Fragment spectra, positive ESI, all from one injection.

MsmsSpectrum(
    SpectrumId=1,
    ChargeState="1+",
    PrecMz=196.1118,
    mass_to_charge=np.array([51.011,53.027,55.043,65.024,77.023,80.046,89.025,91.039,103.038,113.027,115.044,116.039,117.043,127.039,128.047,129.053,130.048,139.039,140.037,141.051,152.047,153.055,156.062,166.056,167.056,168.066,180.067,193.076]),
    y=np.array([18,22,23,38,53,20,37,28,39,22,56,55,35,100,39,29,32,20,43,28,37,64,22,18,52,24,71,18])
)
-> Unassigned. Retention time: 91 s.

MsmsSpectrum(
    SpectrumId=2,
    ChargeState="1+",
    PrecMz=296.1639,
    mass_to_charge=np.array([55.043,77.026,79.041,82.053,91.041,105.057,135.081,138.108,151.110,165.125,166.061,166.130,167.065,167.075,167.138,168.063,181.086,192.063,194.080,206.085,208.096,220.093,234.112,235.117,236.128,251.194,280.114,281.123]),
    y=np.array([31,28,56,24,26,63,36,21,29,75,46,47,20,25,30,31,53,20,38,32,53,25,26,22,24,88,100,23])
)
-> Best ion formula, uncertain: C19H22NO2+. Some main peaks are unassigned, so the spectrum may be mixed. Retention time: 91 s.

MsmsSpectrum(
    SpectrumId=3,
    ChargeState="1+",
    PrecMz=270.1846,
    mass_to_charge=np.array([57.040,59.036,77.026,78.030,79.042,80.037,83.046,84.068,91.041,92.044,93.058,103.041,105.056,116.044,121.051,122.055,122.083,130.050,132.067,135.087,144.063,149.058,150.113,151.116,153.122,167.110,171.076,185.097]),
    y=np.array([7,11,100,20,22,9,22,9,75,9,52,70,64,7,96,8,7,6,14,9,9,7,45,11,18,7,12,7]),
    ion=["","","","","","","","","","","","","","","","","","","","","","","","","","","","C13H13O+"]
)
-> Best ion formula, uncertain: C18H24NO+. (p = 0.63). Retention time: 91 s.

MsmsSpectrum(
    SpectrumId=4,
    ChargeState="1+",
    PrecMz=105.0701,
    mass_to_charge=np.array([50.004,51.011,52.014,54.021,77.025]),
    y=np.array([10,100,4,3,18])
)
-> Best ion formula, uncertain: C8H9+. Some main peaks are unassigned, so the spectrum may be mixed. Retention time: 95 s.

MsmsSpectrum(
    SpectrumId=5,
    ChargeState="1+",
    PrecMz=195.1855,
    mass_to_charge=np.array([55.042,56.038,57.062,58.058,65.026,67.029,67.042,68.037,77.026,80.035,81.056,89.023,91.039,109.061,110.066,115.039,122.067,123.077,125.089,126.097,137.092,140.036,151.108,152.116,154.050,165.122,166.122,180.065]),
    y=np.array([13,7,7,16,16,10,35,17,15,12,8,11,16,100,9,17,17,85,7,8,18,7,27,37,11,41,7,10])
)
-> By mass alone: 67.029 C3H3N2+. Retention time: 100 s.

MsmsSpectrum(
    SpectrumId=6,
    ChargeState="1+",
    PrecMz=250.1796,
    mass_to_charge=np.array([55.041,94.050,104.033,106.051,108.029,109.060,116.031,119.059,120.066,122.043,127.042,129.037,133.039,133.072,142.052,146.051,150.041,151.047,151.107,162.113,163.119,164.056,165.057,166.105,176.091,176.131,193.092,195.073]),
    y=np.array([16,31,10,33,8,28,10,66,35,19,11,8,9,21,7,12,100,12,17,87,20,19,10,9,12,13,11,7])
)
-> Composition C15H24NO2+; not identified further. A better scan would help confirm this. Some main peaks are unassigned, so the spectrum may be mixed. Retention time: 101 s.

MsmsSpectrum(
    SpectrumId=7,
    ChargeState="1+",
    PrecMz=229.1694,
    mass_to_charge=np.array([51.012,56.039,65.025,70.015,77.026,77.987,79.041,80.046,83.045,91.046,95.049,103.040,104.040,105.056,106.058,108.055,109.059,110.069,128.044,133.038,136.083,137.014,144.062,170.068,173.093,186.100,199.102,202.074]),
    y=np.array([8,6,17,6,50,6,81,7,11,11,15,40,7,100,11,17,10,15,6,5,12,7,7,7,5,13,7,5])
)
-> Best ion formula, uncertain: C15H21N2+. (p = 0.58). Retention time: 103 s.

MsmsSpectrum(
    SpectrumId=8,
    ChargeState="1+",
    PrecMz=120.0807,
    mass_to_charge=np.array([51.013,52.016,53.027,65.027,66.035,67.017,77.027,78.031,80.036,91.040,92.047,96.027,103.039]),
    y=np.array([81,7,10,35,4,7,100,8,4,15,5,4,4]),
    ion=["","","","","C4H4N+","","","","","","","",""]
)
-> Best ion formula, uncertain: C8H10N+. (p = 0.66). Retention time: 104 s.

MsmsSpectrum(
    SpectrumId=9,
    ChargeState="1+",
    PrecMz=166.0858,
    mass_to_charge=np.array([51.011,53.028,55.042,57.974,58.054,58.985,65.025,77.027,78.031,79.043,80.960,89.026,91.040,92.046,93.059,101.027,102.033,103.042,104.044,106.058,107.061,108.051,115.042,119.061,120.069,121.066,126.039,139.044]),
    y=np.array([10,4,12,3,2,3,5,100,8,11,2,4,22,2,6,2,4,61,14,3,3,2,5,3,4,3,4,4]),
    ion=["","","","","","","","","","","","","","","","","C7H4N+","","","","","","","","","","",""]
)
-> C9H12NO2+; most likely C9H11NO2 as [M+H]+. No structure assigned. (p = 0.85). Retention time: 104 s.
Chance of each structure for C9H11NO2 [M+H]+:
  Ethyl 3-aminobenzoate, CCOC(=O)c1cccc(N)c1 (12%)
  Phenylalanine, NC(Cc1ccccc1)C(=O)O (4%)
  Methacetin, COc1ccc(NC(C)=O)cc1 (4%)
  none of these (80%)

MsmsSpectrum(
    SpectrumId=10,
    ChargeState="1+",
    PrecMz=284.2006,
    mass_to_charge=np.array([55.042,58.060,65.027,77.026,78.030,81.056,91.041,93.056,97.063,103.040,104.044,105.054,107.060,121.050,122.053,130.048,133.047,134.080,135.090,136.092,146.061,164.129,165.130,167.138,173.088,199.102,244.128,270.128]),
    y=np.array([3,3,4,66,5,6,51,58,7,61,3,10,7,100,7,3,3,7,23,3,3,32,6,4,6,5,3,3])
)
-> Not annotated. Retention time: 105 s.

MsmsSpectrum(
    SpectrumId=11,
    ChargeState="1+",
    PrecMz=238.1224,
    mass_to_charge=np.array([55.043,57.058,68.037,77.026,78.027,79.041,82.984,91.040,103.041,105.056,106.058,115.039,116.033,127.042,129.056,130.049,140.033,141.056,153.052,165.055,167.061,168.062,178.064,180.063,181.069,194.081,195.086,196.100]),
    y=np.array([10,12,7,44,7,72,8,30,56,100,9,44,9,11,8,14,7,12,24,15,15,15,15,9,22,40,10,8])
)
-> No annotation. Retention time: 110 s.

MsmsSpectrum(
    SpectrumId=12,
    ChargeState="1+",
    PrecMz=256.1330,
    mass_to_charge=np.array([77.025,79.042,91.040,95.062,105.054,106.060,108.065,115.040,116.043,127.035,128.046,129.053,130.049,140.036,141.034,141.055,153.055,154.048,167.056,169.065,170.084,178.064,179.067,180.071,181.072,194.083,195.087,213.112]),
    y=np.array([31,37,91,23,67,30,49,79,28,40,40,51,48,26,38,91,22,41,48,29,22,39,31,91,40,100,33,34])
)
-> By mass alone: 108.065 C3H10NO3+, 105.054 C4H9O3+. Retention time: 111 s.

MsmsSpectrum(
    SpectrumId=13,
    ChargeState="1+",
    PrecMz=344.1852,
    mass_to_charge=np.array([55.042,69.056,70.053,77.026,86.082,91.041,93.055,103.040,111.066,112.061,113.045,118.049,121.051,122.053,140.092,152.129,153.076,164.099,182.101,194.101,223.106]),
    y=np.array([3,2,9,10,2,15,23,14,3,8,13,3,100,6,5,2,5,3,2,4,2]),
    ion=["","","","","","","C3H9O3+","C4H7O3+","","","","","","","","","","","","",""]
)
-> Best ion formula, uncertain: C20H26NO4+. (p = 0.55). Retention time: 111 s.

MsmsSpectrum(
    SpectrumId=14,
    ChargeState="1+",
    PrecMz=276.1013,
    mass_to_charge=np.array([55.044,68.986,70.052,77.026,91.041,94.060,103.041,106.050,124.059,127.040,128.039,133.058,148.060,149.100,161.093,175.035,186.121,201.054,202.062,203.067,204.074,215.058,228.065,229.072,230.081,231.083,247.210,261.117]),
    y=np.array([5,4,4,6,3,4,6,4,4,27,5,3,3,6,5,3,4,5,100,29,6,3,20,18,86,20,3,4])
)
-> Formula candidates: C15H15FNO3+ (score 0.25, explains 66%). Retention time: 114 s.

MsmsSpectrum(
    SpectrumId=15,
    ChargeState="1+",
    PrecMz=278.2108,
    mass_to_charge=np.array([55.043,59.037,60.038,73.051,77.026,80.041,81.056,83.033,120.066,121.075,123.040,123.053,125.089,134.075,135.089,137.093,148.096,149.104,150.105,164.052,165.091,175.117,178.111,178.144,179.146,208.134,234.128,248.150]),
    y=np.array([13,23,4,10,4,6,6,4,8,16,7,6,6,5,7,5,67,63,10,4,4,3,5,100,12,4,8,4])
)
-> Composition C17H28NO2+; not identified further. A better scan would help confirm this. Some main peaks are unassigned, so the spectrum may be mixed. Retention time: 117 s.

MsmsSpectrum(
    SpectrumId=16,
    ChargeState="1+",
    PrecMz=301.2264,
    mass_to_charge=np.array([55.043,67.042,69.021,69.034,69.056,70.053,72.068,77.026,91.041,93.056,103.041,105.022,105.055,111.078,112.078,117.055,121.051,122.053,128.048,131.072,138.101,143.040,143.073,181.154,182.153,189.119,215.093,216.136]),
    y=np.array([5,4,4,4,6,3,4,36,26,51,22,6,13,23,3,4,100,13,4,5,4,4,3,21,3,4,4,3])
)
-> Formula candidates: C19H29N2O+ (score 0.37, explains 60%). Retention time: 120 s.

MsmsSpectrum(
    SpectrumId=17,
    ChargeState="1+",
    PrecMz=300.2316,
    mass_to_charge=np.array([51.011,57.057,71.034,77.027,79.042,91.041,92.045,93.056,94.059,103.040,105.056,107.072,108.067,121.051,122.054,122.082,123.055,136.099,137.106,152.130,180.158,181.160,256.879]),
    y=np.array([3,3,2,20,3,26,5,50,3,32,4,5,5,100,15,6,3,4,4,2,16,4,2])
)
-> Formula candidates: C20H30NO+ (score 0.74, explains 66%). The first would be C20H29NO as [M+H]+. Retention time: 122 s.

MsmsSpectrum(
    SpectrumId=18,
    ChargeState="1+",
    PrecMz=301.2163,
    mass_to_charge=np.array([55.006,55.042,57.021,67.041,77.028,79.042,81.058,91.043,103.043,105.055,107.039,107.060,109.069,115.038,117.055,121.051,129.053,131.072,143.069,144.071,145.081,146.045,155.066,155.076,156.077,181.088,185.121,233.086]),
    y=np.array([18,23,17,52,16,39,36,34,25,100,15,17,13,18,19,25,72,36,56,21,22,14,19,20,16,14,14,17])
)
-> Composition C20H29O2+; not identified further. A better scan would help confirm this. Some main peaks are unassigned, so the spectrum may be mixed. Retention time: 127 s.

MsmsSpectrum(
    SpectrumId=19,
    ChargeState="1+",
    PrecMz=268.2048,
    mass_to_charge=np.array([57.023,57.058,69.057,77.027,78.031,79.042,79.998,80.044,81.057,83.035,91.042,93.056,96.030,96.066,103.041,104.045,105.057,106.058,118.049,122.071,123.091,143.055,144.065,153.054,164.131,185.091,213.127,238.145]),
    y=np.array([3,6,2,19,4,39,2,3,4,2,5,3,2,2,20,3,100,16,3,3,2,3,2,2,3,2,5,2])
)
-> Best ion formula, uncertain: C19H26N+. A better scan would help confirm this. (p = 0.73). Retention time: 133 s.

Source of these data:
Organism listed for the study: Marine sponges, algae and tunicates
Study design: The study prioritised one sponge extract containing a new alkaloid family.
Material: marine sponge n-BuOH extract
Extract: n-BuOH partition of EtOH extract
Method: UPLC-QTOF MS/MS, Agilent 6545
Title: Marine Specimens Lab
Accession: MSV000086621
